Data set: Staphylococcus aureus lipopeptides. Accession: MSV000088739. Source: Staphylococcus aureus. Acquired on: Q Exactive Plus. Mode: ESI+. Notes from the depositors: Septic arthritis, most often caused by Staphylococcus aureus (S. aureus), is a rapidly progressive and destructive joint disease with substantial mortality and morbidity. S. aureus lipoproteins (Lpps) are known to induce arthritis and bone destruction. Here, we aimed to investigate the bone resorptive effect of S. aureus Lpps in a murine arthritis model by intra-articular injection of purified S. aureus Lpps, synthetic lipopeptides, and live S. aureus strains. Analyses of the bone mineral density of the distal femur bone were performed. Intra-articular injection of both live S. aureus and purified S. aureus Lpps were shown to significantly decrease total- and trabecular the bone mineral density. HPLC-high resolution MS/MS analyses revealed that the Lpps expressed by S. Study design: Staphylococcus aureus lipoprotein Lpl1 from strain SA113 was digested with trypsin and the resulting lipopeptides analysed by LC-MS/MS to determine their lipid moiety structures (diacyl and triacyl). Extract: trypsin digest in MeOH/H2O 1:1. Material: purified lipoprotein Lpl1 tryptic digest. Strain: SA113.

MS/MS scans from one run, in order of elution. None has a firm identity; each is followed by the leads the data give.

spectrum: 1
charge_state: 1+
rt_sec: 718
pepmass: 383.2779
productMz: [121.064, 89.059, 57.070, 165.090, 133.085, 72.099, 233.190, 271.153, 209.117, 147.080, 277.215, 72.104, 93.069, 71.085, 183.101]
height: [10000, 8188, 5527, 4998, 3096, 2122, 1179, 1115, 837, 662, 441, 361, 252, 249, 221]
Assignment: Likely Triton X-45(n=4), CC(C)(C)CC(C)(C)c1ccc(OCCOCCOCCOCCO)cc1 (C22H38O5, [M+H]+). Likely class: Benzene and substituted derivatives. Confidence 0.76.
Peaks:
- 277.215 C18H29O2+ (C4H10O3 lost)
- 271.153 C14H23O5+ (C8H16 lost)
- 233.190 C16H25O+ (C6H14O4 lost)
- 209.117 C12H17O3+ (C10H22O2 lost)
- 165.090 C10H13O2+
- 147.080 C10H11O+
- 121.064 C8H9O+
- 57.070 C4H9+
Structure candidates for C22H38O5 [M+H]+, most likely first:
- 0.76 Triton X-45(n=4), CC(C)(C)CC(C)(C)c1ccc(OCCOCCOCCOCCO)cc1
- 0.24 none of these

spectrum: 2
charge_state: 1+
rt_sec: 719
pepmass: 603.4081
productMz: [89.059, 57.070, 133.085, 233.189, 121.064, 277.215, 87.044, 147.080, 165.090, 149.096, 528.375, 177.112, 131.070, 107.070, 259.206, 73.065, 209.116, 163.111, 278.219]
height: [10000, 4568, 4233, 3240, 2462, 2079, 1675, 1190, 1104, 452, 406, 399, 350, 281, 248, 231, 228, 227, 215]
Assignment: [M+H]+ of C32H58O10; best candidate, uncertain: Igepal CA, CC(C)(C)CC(C)(C)c1ccc(OCCOCCOCCOCCOCCOCCOCCOCCOCCO)cc1. Likely class: Benzene and substituted derivatives. Confidence 0.57.
Peaks:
- 277.215 C18H29O2+
- 233.189 C16H25O+
- 165.090 C10H13O2+
- 149.096 C10H13O+
- 147.080 C10H11O+
- 133.085 C6H13O3+
- 121.064 C8H9O+
- 89.059 C4H9O2+
- 87.044 C4H7O2+
- 57.070 C4H9+
Structure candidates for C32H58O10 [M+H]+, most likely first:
- 0.57 Igepal CA, CC(C)(C)CC(C)(C)c1ccc(OCCOCCOCCOCCOCCOCCOCCOCCOCCO)cc1
- 0.43 none of these

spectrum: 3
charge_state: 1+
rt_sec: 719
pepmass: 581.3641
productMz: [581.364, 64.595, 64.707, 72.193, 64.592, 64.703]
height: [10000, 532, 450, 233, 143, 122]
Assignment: The ion is C30H54NaO9+. Another ion of the same compound would help confirm this.

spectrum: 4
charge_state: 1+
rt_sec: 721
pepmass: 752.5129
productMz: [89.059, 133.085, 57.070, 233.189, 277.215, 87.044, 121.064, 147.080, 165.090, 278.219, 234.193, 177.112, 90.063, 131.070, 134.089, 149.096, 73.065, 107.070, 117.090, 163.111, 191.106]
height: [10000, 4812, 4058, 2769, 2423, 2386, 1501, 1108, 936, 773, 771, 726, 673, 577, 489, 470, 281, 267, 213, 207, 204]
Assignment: Likely CC(C)(C)CC(C)(C)c1ccc(OCCOCCOCCOCCOCCOCCOCCOCCOCCOCCOCCOCCO)cc1 (C38H70O13, [M+NH4]+). Confidence 0.75.
Peaks:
- 277.215 C18H29O2+
- 233.189 C16H25O+
- 177.112 C8H17O4+
- 165.090 C10H13O2+
- 149.096 C10H13O+
- 147.080 C10H11O+
- 133.085 C6H13O3+
- 131.070 C6H11O3+
- 121.064 C8H9O+
- 89.059 C4H9O2+
- 87.044 C4H7O2+
- 57.070 C4H9+
Structure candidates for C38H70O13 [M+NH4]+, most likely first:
- 0.75 CC(C)(C)CC(C)(C)c1ccc(OCCOCCOCCOCCOCCOCCOCCOCCOCCOCCOCCOCCO)cc1
- 0.04 CCCCCCCCc1ccc(OCCOCCOCCOCCOCCOCCOCCOCCOCCOCCOCCOCCO)cc1
- 0.21 none of these

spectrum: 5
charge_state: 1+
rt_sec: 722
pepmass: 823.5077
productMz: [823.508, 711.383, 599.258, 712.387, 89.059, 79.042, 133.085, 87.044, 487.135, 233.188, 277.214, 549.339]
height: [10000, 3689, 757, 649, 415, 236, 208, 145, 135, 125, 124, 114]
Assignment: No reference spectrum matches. Formula: undetermined. By mass alone: 133.085 C6H13O3+, 89.059 C4H9O2+.

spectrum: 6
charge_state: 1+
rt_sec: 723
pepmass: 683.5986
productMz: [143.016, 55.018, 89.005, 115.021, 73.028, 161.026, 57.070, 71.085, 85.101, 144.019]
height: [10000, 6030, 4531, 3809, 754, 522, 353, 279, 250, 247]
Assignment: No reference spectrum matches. Ranked ion formulas (unconfirmed): C42H83O4S+ (92% of fragment height). By mass alone: 73.028 C3H5O2+, 55.018 C3H3O+.

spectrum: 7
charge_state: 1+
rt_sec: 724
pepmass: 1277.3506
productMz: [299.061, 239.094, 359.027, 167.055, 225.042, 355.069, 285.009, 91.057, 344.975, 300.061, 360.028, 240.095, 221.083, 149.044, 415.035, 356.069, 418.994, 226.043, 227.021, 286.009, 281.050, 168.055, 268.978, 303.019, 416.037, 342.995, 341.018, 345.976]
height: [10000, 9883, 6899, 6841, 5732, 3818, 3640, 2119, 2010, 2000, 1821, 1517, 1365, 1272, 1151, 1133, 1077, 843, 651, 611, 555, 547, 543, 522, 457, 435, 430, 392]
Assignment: Likely siloxane background ion. Confidence 0.95.

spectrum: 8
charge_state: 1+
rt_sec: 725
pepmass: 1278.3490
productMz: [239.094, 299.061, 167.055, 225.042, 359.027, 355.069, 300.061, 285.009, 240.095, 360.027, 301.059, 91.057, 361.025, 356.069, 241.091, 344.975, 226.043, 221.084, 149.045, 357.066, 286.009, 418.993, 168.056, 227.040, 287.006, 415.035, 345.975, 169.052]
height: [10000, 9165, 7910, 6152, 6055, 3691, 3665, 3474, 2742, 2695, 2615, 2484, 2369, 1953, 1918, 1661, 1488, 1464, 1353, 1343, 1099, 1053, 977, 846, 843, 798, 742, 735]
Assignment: Likely siloxane background ion. Confidence 0.95.

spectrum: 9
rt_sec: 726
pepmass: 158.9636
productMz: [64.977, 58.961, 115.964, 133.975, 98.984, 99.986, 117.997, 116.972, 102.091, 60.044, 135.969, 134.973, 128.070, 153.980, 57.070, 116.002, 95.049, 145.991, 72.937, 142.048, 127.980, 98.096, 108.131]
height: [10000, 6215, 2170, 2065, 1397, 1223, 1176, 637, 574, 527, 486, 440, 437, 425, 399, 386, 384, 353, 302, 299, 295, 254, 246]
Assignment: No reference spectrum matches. Formula: undetermined.

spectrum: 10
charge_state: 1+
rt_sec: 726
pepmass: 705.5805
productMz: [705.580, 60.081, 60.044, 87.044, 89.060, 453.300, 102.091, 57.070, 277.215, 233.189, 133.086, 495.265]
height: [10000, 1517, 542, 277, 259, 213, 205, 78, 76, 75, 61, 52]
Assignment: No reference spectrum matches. Formula: undetermined. By mass alone: 102.091 C5H12NO+, 89.060 C4H9O2+, 87.044 C4H7O2+, 60.081 C3H10N+, 60.044 C2H6NO+, 57.070 C4H9+.

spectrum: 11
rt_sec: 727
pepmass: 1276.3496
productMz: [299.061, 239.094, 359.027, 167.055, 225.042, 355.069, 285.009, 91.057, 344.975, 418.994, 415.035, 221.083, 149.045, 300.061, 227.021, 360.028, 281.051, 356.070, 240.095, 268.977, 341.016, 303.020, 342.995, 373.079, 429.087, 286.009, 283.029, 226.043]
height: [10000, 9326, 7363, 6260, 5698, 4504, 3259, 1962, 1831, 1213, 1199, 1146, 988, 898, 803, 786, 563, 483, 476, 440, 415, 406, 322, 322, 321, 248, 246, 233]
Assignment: Likely siloxane background ion. Confidence 0.95.

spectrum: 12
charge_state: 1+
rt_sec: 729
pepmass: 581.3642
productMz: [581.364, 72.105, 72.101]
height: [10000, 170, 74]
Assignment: The ion is C30H54NaO9+. Another ion of the same compound would help confirm this.

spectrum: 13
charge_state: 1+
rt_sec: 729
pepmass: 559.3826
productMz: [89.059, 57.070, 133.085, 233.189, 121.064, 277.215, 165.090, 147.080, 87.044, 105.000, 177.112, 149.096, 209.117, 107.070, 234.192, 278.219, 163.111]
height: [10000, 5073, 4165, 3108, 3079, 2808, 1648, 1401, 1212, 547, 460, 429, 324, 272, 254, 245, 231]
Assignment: Likely Anapoe-X-114, CC(C)(C)CC(C)(C)c1ccc(OCCOCCOCCOCCOCCOCCOCCOCCO)cc1 (C30H54O9, [M+H]+). Likely class: Benzene and substituted derivatives. Confidence 0.70.
Peaks:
- 277.215 C18H29O2+
- 233.189 C16H25O+
- 177.112 C8H17O4+
- 165.090 C10H13O2+
- 149.096 C10H13O+
- 147.080 C10H11O+
- 133.085 C6H13O3+
- 121.064 C8H9O+
- 89.059 C4H9O2+
- 87.044 C4H7O2+
- 57.070 C4H9+
Structure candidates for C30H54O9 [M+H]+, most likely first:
- 0.70 Anapoe-X-114, CC(C)(C)CC(C)(C)c1ccc(OCCOCCOCCOCCOCCOCCOCCOCCO)cc1
- 0.30 none of these

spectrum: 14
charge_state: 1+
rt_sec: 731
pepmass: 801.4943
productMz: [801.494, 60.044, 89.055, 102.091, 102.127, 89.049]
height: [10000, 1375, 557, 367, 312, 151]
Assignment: The ion is C40H74NaO14+. Another ion of the same compound would help confirm this.

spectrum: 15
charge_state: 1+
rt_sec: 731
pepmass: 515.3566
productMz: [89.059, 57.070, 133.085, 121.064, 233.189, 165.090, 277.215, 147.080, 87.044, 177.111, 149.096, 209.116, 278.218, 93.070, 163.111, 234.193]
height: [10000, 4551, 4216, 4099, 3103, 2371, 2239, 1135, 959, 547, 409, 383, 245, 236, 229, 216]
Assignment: Likely CC(C)(C)CC(C)(C)c1ccc(OCCOCCOCCOCCOCCOCCOCCO)cc1 (C28H50O8, [M+H]+). Likely class: Benzene and substituted derivatives. Confidence 0.72.
Peaks:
- 277.215 C18H29O2+
- 233.189 C16H25O+
- 165.090 C10H13O2+
- 149.096 C10H13O+
- 147.080 C10H11O+
- 121.064 C8H9O+
- 87.044 C4H7O2+
- 57.070 C4H9+
Structure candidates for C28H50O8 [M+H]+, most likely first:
- 0.72 CC(C)(C)CC(C)(C)c1ccc(OCCOCCOCCOCCOCCOCCOCCO)cc1
- 0.28 none of these

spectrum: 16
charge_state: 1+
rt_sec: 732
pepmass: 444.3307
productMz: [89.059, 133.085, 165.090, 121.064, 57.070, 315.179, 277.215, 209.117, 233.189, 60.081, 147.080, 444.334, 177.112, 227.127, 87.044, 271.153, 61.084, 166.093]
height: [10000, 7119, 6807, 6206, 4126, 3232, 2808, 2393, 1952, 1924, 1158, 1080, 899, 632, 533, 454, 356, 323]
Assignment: Likely CC(C)(C)CC(C)(C)c1ccc(OCCOCCOCCOCCOCCO)cc1 (C24H42O6, [M+NH4]+). Likely class: Benzene and substituted derivatives. Confidence 0.76.
Peaks:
- 444.334 C24H46NO6+ (precursor)
- 315.179 C16H27O6+ (C8H19N lost)
- 271.153 C14H23O5+ (C10H23NO lost)
- 233.189 C16H25O+
- 227.127 C12H19O4+
- 209.117 C12H17O3+
- 165.090 C10H13O2+
- 147.080 C10H11O+
- 121.064 C8H9O+
- 87.044 C4H7O2+
- 57.070 C4H9+
Structure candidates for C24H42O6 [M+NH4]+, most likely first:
- 0.76 CC(C)(C)CC(C)(C)c1ccc(OCCOCCOCCOCCOCCO)cc1
- 0.24 none of these

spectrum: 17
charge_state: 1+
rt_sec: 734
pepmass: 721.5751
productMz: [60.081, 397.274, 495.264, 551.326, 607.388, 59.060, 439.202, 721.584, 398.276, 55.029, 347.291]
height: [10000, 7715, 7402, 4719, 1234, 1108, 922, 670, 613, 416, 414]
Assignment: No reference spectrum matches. Formula: undetermined. By mass alone: 60.081 C3H10N+, 59.060 C2H7N2+.

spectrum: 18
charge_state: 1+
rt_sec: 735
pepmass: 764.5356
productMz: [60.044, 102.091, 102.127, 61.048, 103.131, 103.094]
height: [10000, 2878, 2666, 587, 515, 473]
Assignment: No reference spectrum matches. Formula: undetermined. By mass alone: 102.127 C6H16N+, 102.091 C5H12NO+, 60.044 C2H6NO+.

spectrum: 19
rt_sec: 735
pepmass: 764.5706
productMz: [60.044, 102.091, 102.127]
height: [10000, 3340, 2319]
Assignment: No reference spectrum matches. Formula: undetermined. By mass alone: 102.127 C6H16N+, 102.091 C5H12NO+, 60.044 C2H6NO+.
